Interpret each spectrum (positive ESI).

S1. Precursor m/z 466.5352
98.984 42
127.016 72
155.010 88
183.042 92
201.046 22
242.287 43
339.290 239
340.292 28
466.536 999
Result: Tentative composition C32H68N+. This scan alone may not settle the call. Retention time: 484 s.

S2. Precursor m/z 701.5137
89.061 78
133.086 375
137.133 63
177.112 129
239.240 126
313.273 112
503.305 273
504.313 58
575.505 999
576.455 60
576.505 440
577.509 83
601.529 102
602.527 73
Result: Tentatively CCCCCCCC=CCCCCCCCC(=O)OCC(COP(=O)(O)OCC)OC(=O)CCCCCCCC=CCCCCCCC or a related isomer (C39H73O8P, [M+H]+). Likely class: Glycerophospholipids. (p = 0.53). Retention time: 484 s.
Ranked candidates for C39H73O8P [M+H]+: 0.30 1-palmitoyl-2-linoleoyl-glycero-3-phosphoethanol, CCCCCC=CCC=CCCCCCCCC(=O)OC(COC(=O)CCCCCCCCCCCCCCC)COP(=O)(O)OCC; 0.07 CCCCCC=CCC=CCCCCCCCC(=O)OC(COC(=O)C(C)CCCCCCCCCCCCC)COP(=O)(O)OCC; 0.07 CCCCCC=CCC=CCCCCCCCC(=O)OCC(COP(=O)(O)OCC)OC(=O)CCCCCCCCCCCCCCC; 0.03 CCCCCCCC=CCCCCCCCC(=O)OCC(COP(=O)(O)OCC)OC(=O)CCCCCCCC=CCCCCCCC; 0.53 not listed
Assigned peaks: 137.133 C10H17+; 313.273 C19H37O3+; 575.505 C37H67O4+

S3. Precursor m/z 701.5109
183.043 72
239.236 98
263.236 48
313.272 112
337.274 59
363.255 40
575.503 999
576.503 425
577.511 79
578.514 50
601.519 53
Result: Tentatively 1-palmitoyl-2-linoleoyl-glycero-3-phosphoethanol, CCCCCC=CCC=CCCCCCCCC(=O)OC(COC(=O)CCCCCCCCCCCCCCC)COP(=O)(O)OCC or a related isomer (C39H73O8P, [M+H]+). Likely class: Glycerophospholipids. (p = 0.55). Retention time: 502 s.
Ranked candidates for C39H73O8P [M+H]+: 0.55 1-palmitoyl-2-linoleoyl-glycero-3-phosphoethanol, CCCCCC=CCC=CCCCCCCCC(=O)OC(COC(=O)CCCCCCCCCCCCCCC)COP(=O)(O)OCC; 0.13 CCCCCC=CCC=CCCCCCCCC(=O)OCC(COP(=O)(O)OCC)OC(=O)CCCCCCCCCCCCCCC; 0.03 CCCCCC=CCC=CCCCCCCCC(=O)OC(COC(=O)C(C)CCCCCCCCCCCCC)COP(=O)(O)OCC; 0.29 not listed
Assigned peaks: 183.043 C5H12O5P+; 239.236 C16H31O+; 337.274 C21H37O3+; 575.503 C37H67O4+; 601.519 C39H69O4+ (loss of H5O4P)

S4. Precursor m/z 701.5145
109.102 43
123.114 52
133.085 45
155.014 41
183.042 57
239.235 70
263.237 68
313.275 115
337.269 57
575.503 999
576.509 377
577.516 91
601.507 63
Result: Tentatively 1-palmitoyl-2-linoleoyl-glycero-3-phosphoethanol, CCCCCC=CCC=CCCCCCCCC(=O)OC(COC(=O)CCCCCCCCCCCCCCC)COP(=O)(O)OCC or a related isomer (C39H73O8P, [M+H]+). Likely class: Glycerophospholipids. (p = 0.54). Retention time: 506 s.
Ranked candidates for C39H73O8P [M+H]+: 0.54 1-palmitoyl-2-linoleoyl-glycero-3-phosphoethanol, CCCCCC=CCC=CCCCCCCCC(=O)OC(COC(=O)CCCCCCCCCCCCCCC)COP(=O)(O)OCC; 0.13 CCCCCC=CCC=CCCCCCCCC(=O)OCC(COP(=O)(O)OCC)OC(=O)CCCCCCCCCCCCCCC; 0.03 CCCCCC=CCC=CCCCCCCCC(=O)OC(COC(=O)C(C)CCCCCCCCCCCCC)COP(=O)(O)OCC; 0.30 not listed
Assigned peaks: 109.102 C8H13+; 183.042 C5H12O5P+; 263.237 C18H31O+; 575.503 C37H67O4+; 576.509 C37H68O4+•

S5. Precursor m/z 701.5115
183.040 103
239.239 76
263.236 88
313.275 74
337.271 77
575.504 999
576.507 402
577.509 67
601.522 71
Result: Tentative composition C39H74O8P+. This ion alone may not settle the call. (p = 0.85). Retention time: 508 s.
Assigned peaks: 575.504 C37H67O4+

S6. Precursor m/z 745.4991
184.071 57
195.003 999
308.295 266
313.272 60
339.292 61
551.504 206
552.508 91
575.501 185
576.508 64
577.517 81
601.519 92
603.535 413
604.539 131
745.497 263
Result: C38H75NaO10P+; most likely C38H75O10P as [M+Na]+. No structure assigned. Likely class: Glycerophospholipids. (p = 0.94). Retention time: 545 s.
Assigned peaks: 195.003 C3H9NaO6P+; 551.504 C35H67O4+; 575.501 C35H68NaO4+; 577.517 C35H70NaO4+; 601.519 C37H70NaO4+; 603.535 C37H72NaO4+; 745.497 precursor

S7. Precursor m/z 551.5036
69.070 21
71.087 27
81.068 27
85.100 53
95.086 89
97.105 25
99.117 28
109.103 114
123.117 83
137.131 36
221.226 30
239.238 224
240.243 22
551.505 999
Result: Tentative composition C35H67O4+. The call may need more than this one scan. Retention time: 547 s.

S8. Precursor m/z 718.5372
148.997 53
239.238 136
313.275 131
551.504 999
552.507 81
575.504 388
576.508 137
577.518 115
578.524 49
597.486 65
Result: Tentative composition C39H77NO8P+. Likely class: Glycerophospholipids. (p = 0.77). Retention time: 558 s.
Assigned peaks: 239.238 C16H31O+; 313.275 C19H37O3+; 551.504 C35H67O4+; 575.504 C37H67O4+; 577.518 C37H69O4+; 597.486 C32H70O7P+

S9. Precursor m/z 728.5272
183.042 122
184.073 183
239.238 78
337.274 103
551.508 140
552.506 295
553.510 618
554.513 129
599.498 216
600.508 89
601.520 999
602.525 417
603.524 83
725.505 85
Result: Formula: undetermined. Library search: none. Retention time: 562 s.

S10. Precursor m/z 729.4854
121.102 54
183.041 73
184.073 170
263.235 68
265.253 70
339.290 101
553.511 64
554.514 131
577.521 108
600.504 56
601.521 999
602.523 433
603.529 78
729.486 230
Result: Tentative composition C41H71NaO7P+. This ion alone may not settle the call. (p = 0.67). Retention time: 565 s.
Assigned peaks: 121.102 C9H13+; 184.073 C9H12O4+•; 263.235 C16H32NaO+; 265.253 C18H33O+; 339.290 C21H39O3+; 577.521 C37H69O4+; 601.521 C39H69O4+; 729.486 precursor

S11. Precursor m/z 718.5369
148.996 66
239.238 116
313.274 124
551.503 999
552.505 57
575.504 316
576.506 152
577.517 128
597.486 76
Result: Tentative composition C39H77NO8P+. Likely class: Glycerophospholipids. (p = 0.77). Retention time: 566 s.
Assigned peaks: 239.238 C16H31O+; 313.274 C19H37O3+; 551.503 C35H67O4+; 575.504 C37H67O4+; 577.517 C37H69O4+; 597.486 C32H70O7P+

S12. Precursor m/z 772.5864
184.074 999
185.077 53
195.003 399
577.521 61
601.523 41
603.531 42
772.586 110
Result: Tentative composition C43H83NO8P+. (p = 0.67). Retention time: 581 s.
Assigned peaks: 184.074 C5H15NO4P+; 577.521 C37H69O4+; 772.586 precursor

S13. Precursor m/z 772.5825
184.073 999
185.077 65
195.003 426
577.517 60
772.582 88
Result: Tentative composition C43H83NO8P+. (p = 0.67). Retention time: 583 s.
Assigned peaks: 184.073 C5H15NO4P+; 772.582 precursor

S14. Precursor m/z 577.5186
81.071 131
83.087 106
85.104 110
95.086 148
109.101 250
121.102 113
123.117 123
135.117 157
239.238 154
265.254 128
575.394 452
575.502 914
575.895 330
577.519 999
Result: The ion is C37H69O4+. Retention time: 584 s.

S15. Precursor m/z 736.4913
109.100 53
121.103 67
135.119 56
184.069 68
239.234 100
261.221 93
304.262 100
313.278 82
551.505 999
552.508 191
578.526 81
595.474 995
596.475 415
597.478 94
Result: Tentative composition C41H71NO8P+. Likely class: Glycerophospholipids. This scan alone may not settle the call. (p = 0.86). Retention time: 584 s.
Assigned peaks: 109.100 C8H13+; 261.221 C18H29O+; 551.505 C35H67O4+; 595.474 C39H63O4+

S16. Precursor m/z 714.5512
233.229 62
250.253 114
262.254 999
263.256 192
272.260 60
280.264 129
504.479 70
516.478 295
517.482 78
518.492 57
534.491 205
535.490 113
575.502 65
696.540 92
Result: Tentatively the lipid HexCer 34:2;O3 (C40H75NO9, [M+H]+). (p = 0.53). Retention time: 597 s.
Assigned peaks: 250.253 C17H32N+; 262.254 C18H32N+; 272.260 C16H34NO2+; 280.264 C18H34NO+; 504.479 C33H62NO2+; 516.478 C34H62NO2+; 518.492 C34H64NO2+; 535.490 C38H63O+; 575.502 C37H67O4+; 696.540 C40H74NO8+ (loss of H2O)

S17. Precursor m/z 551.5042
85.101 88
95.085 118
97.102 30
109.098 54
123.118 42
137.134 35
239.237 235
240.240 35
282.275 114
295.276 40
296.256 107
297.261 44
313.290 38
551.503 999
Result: The ion is C35H67O4+. Retention time: 611 s.

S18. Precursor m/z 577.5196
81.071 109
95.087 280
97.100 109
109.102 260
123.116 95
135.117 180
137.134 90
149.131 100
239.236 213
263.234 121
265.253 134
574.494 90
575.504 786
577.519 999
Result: The ion is C37H69O4+. Retention time: 616 s.

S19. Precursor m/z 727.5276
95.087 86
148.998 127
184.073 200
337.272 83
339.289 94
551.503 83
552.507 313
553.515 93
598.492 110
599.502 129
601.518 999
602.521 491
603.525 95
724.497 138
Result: Tentatively CCCCCC=CCC=CCCCCCCCC(=O)OC(COC(=O)CCCCCCCC=CCCCCCCCC)COP(=O)(O)OCC or a related isomer (C41H75O8P, [M+H]+). (p = 0.59). Retention time: 626 s.
Ranked candidates for C41H75O8P [M+H]+: 0.59 CCCCCC=CCC=CCCCCCCCC(=O)OC(COC(=O)CCCCCCCC=CCCCCCCCC)COP(=O)(O)OCC; 0.04 CCCCCC=CCC=CCCCCCCCCCC(=O)OC(COC(=O)CCCCCCCC=CCCCCCC)COP(=O)(O)OCC; 0.37 not listed
Assigned peaks: 184.073 C9H12O4+•; 337.272 C21H37O3+; 339.289 C21H39O3+; 551.503 C35H67O4+; 599.502 C39H67O4+; 601.518 C39H69O4+

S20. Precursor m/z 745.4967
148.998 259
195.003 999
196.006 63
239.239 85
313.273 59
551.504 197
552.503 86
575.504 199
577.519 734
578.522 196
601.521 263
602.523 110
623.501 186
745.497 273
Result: Tentative composition C38H75NaO10P+. Retention time: 630 s.
Assigned peaks: 148.998 C2H7NaO4P+; 195.003 C3H9NaO6P+; 313.273 C19H37O3+; 623.501 C34H72O7P+; 745.497 precursor

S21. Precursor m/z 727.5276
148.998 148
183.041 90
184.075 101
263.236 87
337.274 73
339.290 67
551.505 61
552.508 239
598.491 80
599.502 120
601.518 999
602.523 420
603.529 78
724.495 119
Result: Tentatively CCCCCC=CCC=CCCCCCCCC(=O)OC(COC(=O)CCCCCCCC=CCCCCCCCC)COP(=O)(O)OCC or a related isomer (C41H75O8P, [M+H]+). (p = 0.60). Retention time: 631 s.
Ranked candidates for C41H75O8P [M+H]+: 0.60 CCCCCC=CCC=CCCCCCCCC(=O)OC(COC(=O)CCCCCCCC=CCCCCCCCC)COP(=O)(O)OCC; 0.04 CCCCCC=CCC=CCCCCCCCCCC(=O)OC(COC(=O)CCCCCCCC=CCCCCCC)COP(=O)(O)OCC; 0.36 not listed
Assigned peaks: 183.041 C5H12O5P+; 263.236 C18H31O+; 337.274 C21H37O3+; 339.290 C21H39O3+; 551.505 C35H67O4+; 599.502 C39H67O4+; 601.518 C39H69O4+

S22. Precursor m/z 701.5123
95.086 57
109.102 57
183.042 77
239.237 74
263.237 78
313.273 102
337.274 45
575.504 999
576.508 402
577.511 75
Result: Tentatively 1-palmitoyl-2-linoleoyl-glycero-3-phosphoethanol, CCCCCC=CCC=CCCCCCCCC(=O)OC(COC(=O)CCCCCCCCCCCCCCC)COP(=O)(O)OCC or a related isomer (C39H73O8P, [M+H]+). Likely class: Glycerophospholipids. (p = 0.56). Retention time: 634 s.
Ranked candidates for C39H73O8P [M+H]+: 0.56 1-palmitoyl-2-linoleoyl-glycero-3-phosphoethanol, CCCCCC=CCC=CCCCCCCCC(=O)OC(COC(=O)CCCCCCCCCCCCCCC)COP(=O)(O)OCC; 0.13 CCCCCC=CCC=CCCCCCCCC(=O)OCC(COP(=O)(O)OCC)OC(=O)CCCCCCCCCCCCCCC; 0.03 CCCCCC=CCC=CCCCCCCCC(=O)OC(COC(=O)C(C)CCCCCCCCCCCCC)COP(=O)(O)OCC; 0.28 not listed
Assigned peaks: 95.086 C7H11+; 109.102 C8H13+; 183.042 C5H12O5P+; 239.237 C16H31O+; 263.237 C18H31O+; 313.273 C19H37O3+; 337.274 C21H37O3+; 575.504 C37H67O4+

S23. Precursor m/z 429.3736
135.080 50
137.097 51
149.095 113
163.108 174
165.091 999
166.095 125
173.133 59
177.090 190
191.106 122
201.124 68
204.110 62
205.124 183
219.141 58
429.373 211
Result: The ion is C29H49O2+. Likely class: Prenol lipids. This scan alone may not settle the call. (p = 0.94). Retention time: 640 s.
Ranked candidates for C29H48O2 [M+H]+: 0.30 C=C(C)CCCC(C)CCCC(C)CCCC1(C)CCc2c(C)c(O)c(C)c(C)c2O1; 0.03 C=C(C)C(CCC(C)CCCC(C)C)CCC1(C)CCc2c(C)c(O)c(C)c(C)c2O1; 0.67 not listed
Assigned peaks: 135.080 C9H11O+; 149.095 C10H13O+; 165.091 C10H13O2+; 173.133 C13H17+; 191.106 C12H15O2+; 429.373 precursor

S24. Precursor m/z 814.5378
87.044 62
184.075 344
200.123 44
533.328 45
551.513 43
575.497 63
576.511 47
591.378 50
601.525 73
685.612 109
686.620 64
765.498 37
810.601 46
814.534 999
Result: The ion is C47H77NO8P+. This scan alone may not settle the call. Retention time: 642 s.

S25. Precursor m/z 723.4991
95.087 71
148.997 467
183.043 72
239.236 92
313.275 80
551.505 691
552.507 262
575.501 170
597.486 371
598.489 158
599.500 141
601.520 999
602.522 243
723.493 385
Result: C41H72O8P+; most likely C41H71O8P as [M+H]+. No structure assigned. This scan alone may not settle the call. (p = 0.84). Retention time: 643 s.
Ranked candidates for C41H71O8P [M+H]+: 0.30 CCC=CCC=CCC=CCCCCCCCC(=O)OC(COC(=O)CCCCCCCC=CCC=CCCCCC)COP(=O)(O)OCC; 0.70 not listed
Assigned peaks: 183.043 C12H7O2+; 239.236 C16H31O+; 313.275 C19H37O3+; 551.505 C35H67O4+; 575.501 C37H67O4+; 601.520 C39H69O4+; 723.493 precursor

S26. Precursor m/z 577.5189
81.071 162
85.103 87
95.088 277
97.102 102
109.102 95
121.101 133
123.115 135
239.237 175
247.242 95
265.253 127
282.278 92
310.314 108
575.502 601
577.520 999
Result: The ion is C37H69O4+. Retention time: 647 s.

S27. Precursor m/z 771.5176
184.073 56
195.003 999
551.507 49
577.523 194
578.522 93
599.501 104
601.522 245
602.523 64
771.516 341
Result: C40H77NaO10P+; most likely C40H77O10P as [M+Na]+. No structure assigned. Likely class: Glycerophospholipids. (p = 0.85). Retention time: 648 s.
Assigned peaks: 195.003 C3H9NaO6P+; 601.522 C39H69O4+; 771.516 precursor

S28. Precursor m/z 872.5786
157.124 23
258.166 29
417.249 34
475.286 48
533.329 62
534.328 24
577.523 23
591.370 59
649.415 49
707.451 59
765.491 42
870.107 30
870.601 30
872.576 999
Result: Formula: undetermined. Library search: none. Retention time: 659 s.

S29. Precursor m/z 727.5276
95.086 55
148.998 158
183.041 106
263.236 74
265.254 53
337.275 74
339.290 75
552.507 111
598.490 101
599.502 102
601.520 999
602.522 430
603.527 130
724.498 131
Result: Tentatively CCCCCC=CCC=CCCCCCCCC(=O)OC(COC(=O)CCCCCCCC=CCCCCCCCC)COP(=O)(O)OCC or a related isomer (C41H75O8P, [M+H]+). (p = 0.60). Retention time: 660 s.
Ranked candidates for C41H75O8P [M+H]+: 0.60 CCCCCC=CCC=CCCCCCCCC(=O)OC(COC(=O)CCCCCCCC=CCCCCCCCC)COP(=O)(O)OCC; 0.04 CCCCCC=CCC=CCCCCCCCCCC(=O)OC(COC(=O)CCCCCCCC=CCCCCCC)COP(=O)(O)OCC; 0.36 not listed
Assigned peaks: 95.086 C7H11+; 183.041 C5H12O5P+; 263.236 C18H31O+; 337.275 C21H37O3+; 339.290 C21H39O3+; 599.502 C39H67O4+; 601.520 C39H69O4+

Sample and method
Source given for the study: food metagenome
Mass spectrometer: maXis
This injection: method: dilution 1x; material: strawberry
Project: GFOP - subsets - Qemistree
